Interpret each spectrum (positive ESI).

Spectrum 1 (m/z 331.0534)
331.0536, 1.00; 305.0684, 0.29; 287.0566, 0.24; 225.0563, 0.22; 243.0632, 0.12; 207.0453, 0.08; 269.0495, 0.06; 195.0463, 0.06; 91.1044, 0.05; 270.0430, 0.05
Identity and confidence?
Ion formula C10H16KN2O8+; adduct and structure open. This ion alone may not settle the call. Elutes at 20 s.

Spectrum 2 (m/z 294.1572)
160.0616, 1.00 "C6H10NO4+"; 132.0661, 0.26 "C5H10NO3+"; 161.0642, 0.06; 247.0938, 0.04; 114.0550, 0.02; 133.0687, 0.01; 162.0658, 0.01
Which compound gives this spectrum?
C12H24NO7+; most likely C12H23NO7 as [M+H]+. No structure assigned. Class: Carboxylic acids and derivatives. (p = 0.77). Elutes at 27 s.

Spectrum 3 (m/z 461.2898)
461.2937, 1.00 "C27H41O6+ precursor"; 287.2013, 0.79 "C19H27O2+"; 415.2158, 0.26; 269.1904, 0.19 "C19H25O+"; 288.2070, 0.17; 101.0934, 0.17; 119.0867, 0.17 "C9H11+"; 173.0967, 0.16 "C12H13O+"; 157.0876, 0.11 "C8H13O3+"; 251.1793, 0.11 "C19H23+"
Best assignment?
Ion formula probably C27H41O6+. (p = 0.59). Elutes at 242 s.

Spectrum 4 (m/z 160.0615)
160.0622, 1.00 "C6H10NO4+ precursor"; 132.0664, 0.84 "C5H10NO3+"; 114.0560, 0.28 "C5H8NO2+"; 86.0589, 0.09 "C4H8NO+"; 88.0409, 0.07 "C3H6NO2+"; 133.0676, 0.03; 142.1234, 0.02; 104.0690, 0.02; 102.0585, 0.02; 145.0359, 0.02
Identity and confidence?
C6H10NO4+; most likely C6H9NO4 as [M+H]+. No structure assigned. (p = 0.72). Elutes at 23 s.
Ranked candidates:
- 2-(2-oxomorpholin-4-yl)acetic acid, O=C(O)CN1CCOC(=O)C1 as [M+H]+ 0.11
- N-(2-hydroxyethyl)iminodiacetic acid, O=C(O)CN(CCO)CC(=O)O as [M+H-H2O]+ 0.07
- other 0.82

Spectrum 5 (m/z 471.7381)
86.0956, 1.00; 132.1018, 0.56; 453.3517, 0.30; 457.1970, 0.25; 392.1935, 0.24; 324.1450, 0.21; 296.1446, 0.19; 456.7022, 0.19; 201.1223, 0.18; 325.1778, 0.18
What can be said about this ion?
Fragments with one fitting formula: 86.0956 C5H12N+. Commonly read as 86.0956 (leucine or isoleucine immonium), though other structures fit. Elutes at 161 s.

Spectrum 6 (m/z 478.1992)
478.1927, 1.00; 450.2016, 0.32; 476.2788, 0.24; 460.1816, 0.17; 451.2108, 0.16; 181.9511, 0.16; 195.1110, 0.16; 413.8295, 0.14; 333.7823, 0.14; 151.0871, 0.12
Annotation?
Losses from the precursor: CO to 450.2016. Elutes at 228 s.

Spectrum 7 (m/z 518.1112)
518.1145, 1.00 "C24H22ClFN3O7+ precursor"; 324.0707, 0.69 "C18H12ClFN3+"; 342.0809, 0.39 "C18H14ClFN3O+"; 326.0688, 0.19; 325.0744, 0.11; 344.0780, 0.10; 343.0866, 0.05; 168.0691, 0.04 "C5H12ClFN3+"; 203.0340, 0.04; 297.0562, 0.04
What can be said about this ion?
Tentatively 1-hydroxymidazolam beta-glucuronide, O=C(O)C1OC(OCc2ncc3n2-c2ccc(Cl)cc2C(c2ccccc2F)=NC3)C(O)C(O)C1O or a related isomer (C24H21ClFN3O7, [M+H]+). (p = 0.65). Elutes at 169 s.
Ranked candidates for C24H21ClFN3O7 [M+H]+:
- 1-hydroxymidazolam beta-glucuronide, O=C(O)C1OC(OCc2ncc3n2-c2ccc(Cl)cc2C(c2ccccc2F)=NC3)C(O)C(O)C1O 0.65
- 4-hydroxymidazolam beta-glucuronide, Cc1ncc2n1-c1ccc(Cl)cc1C(c1ccccc1F)=NC2OC1OC(C(=O)O)C(O)C(O)C1O 0.05
- other 0.30

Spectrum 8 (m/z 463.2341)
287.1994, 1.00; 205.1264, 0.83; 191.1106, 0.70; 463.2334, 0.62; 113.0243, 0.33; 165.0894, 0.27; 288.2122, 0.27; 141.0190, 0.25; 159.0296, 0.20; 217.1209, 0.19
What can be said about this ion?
Ion formula probably C25H35O8+. A better scan would help confirm this. Much of the strong signal is not assigned to this ion. Elutes at 230 s.

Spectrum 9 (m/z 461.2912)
461.2908, 1.00 "C27H41O6+ precursor"; 287.2013, 0.81 "C19H27O2+"; 269.1906, 0.34 "C19H25O+"; 251.1783, 0.20 "C19H23+"; 415.2830, 0.17 "C26H39O4+"; 288.2053, 0.17; 425.2753, 0.09; 161.1207, 0.07; 270.2035, 0.06; 396.3247, 0.05
Identity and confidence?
Ion formula probably C27H41O6+. (p = 0.59). Elutes at 243 s.

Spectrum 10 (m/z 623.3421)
255.2118, 1.00 "C19H27+"; 449.2533, 0.38 "C25H37O7+"; 273.2228, 0.27 "C19H29O+"; 623.3414, 0.23 "C33H51O11+ precursor"; 477.9867, 0.20; 256.2159, 0.17; 540.0052, 0.17; 349.9642, 0.12; 621.4287, 0.10; 253.1905, 0.10
What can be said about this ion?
Ion formula probably C33H51O11+. (p = 0.59). Elutes at 236 s.

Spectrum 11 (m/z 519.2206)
519.2160, 1.00 "C25H36NaO10+ precursor"; 343.1887, 0.50 "C19H28NaO4+"; 199.0226, 0.33; 344.1899, 0.30; 207.1168, 0.15; 516.2899, 0.13; 328.8172, 0.12; 302.2000, 0.12; 225.1471, 0.11; 346.0477, 0.11
Annotation?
Ion formula probably C25H36NaO10+. (p = 0.61). Elutes at 177 s.

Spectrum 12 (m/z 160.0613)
160.0617, 1.00 "C6H10NO4+ precursor"; 132.0663, 0.70 "C5H10NO3+"; 88.0393, 0.16 "C3H6NO2+"; 114.0553, 0.08 "C5H8NO2+"; 115.0565, 0.03; 133.0719, 0.02; 129.0646, 0.01; 83.9650, 0.01
What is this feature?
C6H10NO4+; most likely C6H9NO4 as [M+H]+. No structure assigned. (p = 0.72). Elutes at 24 s.
Ranked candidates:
- 2-(2-oxomorpholin-4-yl)acetic acid, O=C(O)CN1CCOC(=O)C1 as [M+H]+ 0.11
- N-(2-hydroxyethyl)iminodiacetic acid, O=C(O)CN(CCO)CC(=O)O as [M+H-H2O]+ 0.07
- other 0.82

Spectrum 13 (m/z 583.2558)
583.2543, 1.00 "C33H35N4O6+ precursor"; 297.1236, 0.32 "C17H17N2O3+"; 298.1283, 0.03; 299.1399, 0.03; 300.1447, 0.02 "C14H22NO6+"; 581.3752, 0.02; 580.3749, 0.02; 523.2427, 0.02; 579.8888, 0.02; 338.1327, 0.01
Which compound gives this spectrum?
C33H35N4O6+; most likely C33H34N4O6 as [M+H]+. No structure assigned. (p = 0.86). Elutes at 222 s.

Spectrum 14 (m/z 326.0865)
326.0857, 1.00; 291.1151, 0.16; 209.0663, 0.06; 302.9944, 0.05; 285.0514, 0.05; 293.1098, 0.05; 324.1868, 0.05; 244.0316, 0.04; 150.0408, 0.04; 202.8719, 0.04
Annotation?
Likely Midazolam, Cc1ncc2n1-c1ccc(Cl)cc1C(c1ccccc1F)=NC2 (C18H13ClFN3, [M+H]+). Elutes at 182 s.

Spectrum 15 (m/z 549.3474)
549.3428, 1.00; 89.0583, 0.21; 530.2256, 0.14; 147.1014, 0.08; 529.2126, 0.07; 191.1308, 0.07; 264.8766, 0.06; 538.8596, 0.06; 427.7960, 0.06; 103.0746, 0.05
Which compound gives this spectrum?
Fragments with one fitting formula: 89.0583 C4H9O2+. Commonly read as 89.0583 (polyethylene glycol unit), though other structures fit. Elutes at 237 s.

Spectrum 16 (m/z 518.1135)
518.1132, 1.00 "C24H22ClFN3O7+ precursor"; 324.0714, 0.57; 342.0810, 0.22 "C18H14ClFN3O+"; 325.0746, 0.13; 326.0710, 0.13; 344.0815, 0.09; 343.0860, 0.07; 203.0395, 0.06; 168.0703, 0.05 "C5H12ClFN3+"; 297.0601, 0.04 "C17H11ClFN2+"
Identity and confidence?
Tentatively 1-hydroxymidazolam beta-glucuronide, O=C(O)C1OC(OCc2ncc3n2-c2ccc(Cl)cc2C(c2ccccc2F)=NC3)C(O)C(O)C1O or a related isomer (C24H21ClFN3O7, [M+H]+). Class: Benzodiazepines. (p = 0.66). Elutes at 170 s.
Ranked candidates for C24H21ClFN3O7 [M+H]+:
- 1-hydroxymidazolam beta-glucuronide, O=C(O)C1OC(OCc2ncc3n2-c2ccc(Cl)cc2C(c2ccccc2F)=NC3)C(O)C(O)C1O 0.66
- 4-hydroxymidazolam beta-glucuronide, Cc1ncc2n1-c1ccc(Cl)cc1C(c1ccccc1F)=NC2OC1OC(C(=O)O)C(O)C(O)C1O 0.05
- other 0.29

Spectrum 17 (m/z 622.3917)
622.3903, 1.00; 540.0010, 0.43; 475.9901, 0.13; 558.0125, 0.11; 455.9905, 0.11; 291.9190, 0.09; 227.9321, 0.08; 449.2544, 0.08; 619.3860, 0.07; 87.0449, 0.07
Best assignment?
Fragments with one fitting formula: 87.0449 C4H7O2+. Elutes at 243 s.

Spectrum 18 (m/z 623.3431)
255.2122, 1.00 "C19H27+"; 623.3428, 0.85 "C33H51O11+ precursor"; 449.2530, 0.64 "C25H37O7+"; 273.2226, 0.48 "C19H29O+"; 540.0043, 0.24; 256.2156, 0.23; 450.2565, 0.17; 447.3146, 0.17 "C27H43O5+"; 411.2916, 0.16; 429.3006, 0.15 "C27H41O4+"
Which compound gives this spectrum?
C33H51O11+; most likely C33H50O11 as [M+H]+. No structure assigned. (p = 0.84). Elutes at 238 s.
Ranked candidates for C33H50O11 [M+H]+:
- CC1C2C(CC3C4CCC5CC(OC6OC(C(=O)O)C(O)C(O)C6O)CCC5(C)C4CCC32C)OC12CCC(C(=O)O)CO2 (in silico) 0.12
- other 0.88

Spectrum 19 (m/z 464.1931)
288.1627, 1.00 "C17H22NO3+"; 464.1964, 0.47 "C23H30NO9+ precursor"; 203.0709, 0.44 "C12H11O3+"; 289.1686, 0.27; 169.9643, 0.11; 115.0574, 0.10; 185.0961, 0.09 "C13H13O+"; 418.2048, 0.09; 348.6678, 0.08; 194.9115, 0.08
What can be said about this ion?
C23H30NO9+; most likely C23H29NO9 as [M+H]+. No structure assigned. Class: Organooxygen compounds. A better scan would help confirm this. (p = 0.90). Elutes at 183 s.
Ranked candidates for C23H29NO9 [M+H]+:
- COc1cc(C=CC=CC(=O)N2CCCCC2)ccc1OC1OC(C(=O)O)C(O)C(O)C1O (in silico) 0.18
- other 0.82

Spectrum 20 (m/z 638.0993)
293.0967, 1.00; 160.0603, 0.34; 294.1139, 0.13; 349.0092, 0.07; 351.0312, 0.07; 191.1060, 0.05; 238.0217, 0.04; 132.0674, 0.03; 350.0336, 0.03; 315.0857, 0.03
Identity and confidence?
Ranked ion formulas (unconfirmed): C26H24NO18+ (score 0.39, explains 100%). Elutes at 26 s.

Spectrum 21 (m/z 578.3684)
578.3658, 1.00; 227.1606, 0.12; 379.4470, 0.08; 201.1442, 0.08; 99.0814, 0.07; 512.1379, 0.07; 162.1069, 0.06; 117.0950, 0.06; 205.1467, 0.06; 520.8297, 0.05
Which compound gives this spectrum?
Unassigned. Elutes at 246 s.

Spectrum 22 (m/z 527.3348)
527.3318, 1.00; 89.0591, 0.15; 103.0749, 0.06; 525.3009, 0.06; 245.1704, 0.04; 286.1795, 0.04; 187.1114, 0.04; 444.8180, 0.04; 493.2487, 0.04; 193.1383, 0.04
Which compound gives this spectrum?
Fragments with one fitting formula: 89.0591 C4H9O2+. Commonly read as 89.0591 (polyethylene glycol unit), though other structures fit. Elutes at 239 s.

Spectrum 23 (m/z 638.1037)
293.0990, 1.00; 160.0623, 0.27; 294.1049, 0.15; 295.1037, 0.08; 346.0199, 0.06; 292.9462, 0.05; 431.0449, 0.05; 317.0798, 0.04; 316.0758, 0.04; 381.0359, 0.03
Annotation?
Ranked ion formulas (unconfirmed): C23H30NO16P2+ (score 0.10, explains 100%). Elutes at 28 s.

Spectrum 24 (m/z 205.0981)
188.0694, 1.00 "C11H10NO2+"; 146.0599, 0.20 "C9H8NO+"; 132.0798, 0.11 "C9H10N+ from *Cc1c[nH]c2ccccc12"; 189.0746, 0.11; 144.0574, 0.08; 115.0091, 0.07; 159.9620, 0.07; 144.0859, 0.06; 171.0567, 0.06 "C10H7N2O+"; 187.8282, 0.06
Identity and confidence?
Likely Tryptophan, NC(Cc1c[nH]c2ccccc12)C(=O)O (C11H12N2O2, [M+H]+). (p = 0.81). Elutes at 74 s.
Ranked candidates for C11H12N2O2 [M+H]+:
- Tryptophan, NC(Cc1c[nH]c2ccccc12)C(=O)O 0.81
- other 0.19

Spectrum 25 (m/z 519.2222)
519.2183, 1.00 "C25H36NaO10+ precursor"; 343.1913, 0.82; 199.0256, 0.19 "C8H7O6+"; 217.0347, 0.11 "C8H9O7+"; 157.0089, 0.09; 286.1223, 0.08; 117.0724, 0.08; 191.1284, 0.08 "C9H19O4+"; 79.0563, 0.07; 200.0286, 0.07
Best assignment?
Ion formula probably C25H36NaO10+. A better scan would help confirm this. (p = 0.71). Elutes at 178 s.

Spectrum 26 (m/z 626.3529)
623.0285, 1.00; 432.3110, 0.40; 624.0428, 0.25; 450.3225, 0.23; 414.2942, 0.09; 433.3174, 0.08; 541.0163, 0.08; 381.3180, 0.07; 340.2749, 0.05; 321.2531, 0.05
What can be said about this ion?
Ion formula probably C32H52NO11+. Much of the strong signal is not assigned to this ion. Elutes at 210 s.

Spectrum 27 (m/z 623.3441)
255.2122, 1.00 "C19H27+"; 623.3452, 0.65 "C33H51O11+ precursor"; 449.2564, 0.62 "C25H37O7+"; 273.2235, 0.42 "C19H29O+"; 256.2144, 0.23; 429.3039, 0.23 "C27H41O4+"; 450.2605, 0.20; 274.2283, 0.20; 540.0048, 0.19; 447.3059, 0.16 "C27H43O5+"
Which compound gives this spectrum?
C33H51O11+; most likely C33H50O11 as [M+H]+. No structure assigned. Class: Steroids and steroid derivatives. (p = 0.86). Elutes at 237 s.
Ranked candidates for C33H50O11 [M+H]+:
- CC1C2C(CC3C4CCC5CC(OC6OC(C(=O)O)C(O)C(O)C6O)CCC5(C)C4CCC32C)OC12CCC(C(=O)O)CO2 (in silico) 0.12
- other 0.88

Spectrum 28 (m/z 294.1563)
160.0616, 1.00 "C6H10NO4+"; 132.0660, 0.25 "C5H10NO3+"; 161.0648, 0.07; 247.0940, 0.04; 133.0688, 0.02; 114.0547, 0.02; 88.0391, 0.01
Which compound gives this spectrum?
C12H24NO7+; most likely C12H23NO7 as [M+H]+. No structure assigned. (p = 0.77). Elutes at 34 s.

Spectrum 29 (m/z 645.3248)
645.3239, 1.00 "C33H50NaO11+ precursor"; 469.2920, 0.98 "C27H42NaO5+"; 470.2978, 0.28; 223.2560, 0.10; 511.2986, 0.08 "C29H44NaO6+"; 444.7561, 0.07; 455.8666, 0.07; 589.8414, 0.07; 350.1580, 0.07; 89.0567, 0.06
Best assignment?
Ion formula probably C33H50NaO11+. (p = 0.83). Elutes at 237 s.

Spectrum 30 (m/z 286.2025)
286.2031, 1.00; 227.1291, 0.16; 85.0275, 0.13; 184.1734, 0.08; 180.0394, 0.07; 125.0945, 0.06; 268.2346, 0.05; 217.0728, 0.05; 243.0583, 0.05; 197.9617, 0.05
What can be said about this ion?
Ion formula probably C15H28NO4+. Elutes at 173 s.

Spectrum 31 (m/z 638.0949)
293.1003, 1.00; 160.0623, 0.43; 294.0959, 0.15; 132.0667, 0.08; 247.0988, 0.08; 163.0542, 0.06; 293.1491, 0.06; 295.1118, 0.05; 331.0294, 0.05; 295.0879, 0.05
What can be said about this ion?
Ranked ion formulas (unconfirmed): C26H24NO18+ (score 0.10, explains 100%). Elutes at 27 s.

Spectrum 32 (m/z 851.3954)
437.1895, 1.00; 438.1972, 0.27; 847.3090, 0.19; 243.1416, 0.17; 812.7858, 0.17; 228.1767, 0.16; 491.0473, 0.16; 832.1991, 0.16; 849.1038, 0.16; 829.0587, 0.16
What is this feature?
Ion formula probably C48H60NaO12+. A better scan would help confirm this. Much of the strong signal is not assigned to this ion. Elutes at 242 s.

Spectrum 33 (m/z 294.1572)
160.0612, 1.00 "C6H10NO4+"; 132.0660, 0.34 "C5H10NO3+"; 161.0648, 0.06; 247.0933, 0.04; 114.0552, 0.03; 88.0389, 0.01; 134.0461, 0.01; 86.0603, 0.01; 133.0666, 0.01
Which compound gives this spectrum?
C12H24NO7+; most likely C12H23NO7 as [M+H]+. No structure assigned. (p = 0.77). Elutes at 35 s.

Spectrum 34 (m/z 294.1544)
160.0614, 1.00 "C6H10NO4+"; 132.0660, 0.29 "C5H10NO3+"; 161.0648, 0.06; 247.0941, 0.04; 114.0553, 0.03; 133.0687, 0.02; 88.0393, 0.01
What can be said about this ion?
C12H24NO7+; most likely C12H23NO7 as [M+H]+. No structure assigned. Class: Carboxylic acids and derivatives. (p = 0.77). Elutes at 28 s.

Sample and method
Organism: Homo sapiens
MS platform: maXis
Preparation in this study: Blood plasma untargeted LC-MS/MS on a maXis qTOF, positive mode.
This injection: time: 030 min after dosing; treatment: probe drugs (omeprazole, dextromethorphan, caffeine, midazolam); method: LC-MS/MS positive mode maXis; material: blood plasma; clinical group: before antibiotics
Project: INN - Drug Metabolism Blood
MassIVE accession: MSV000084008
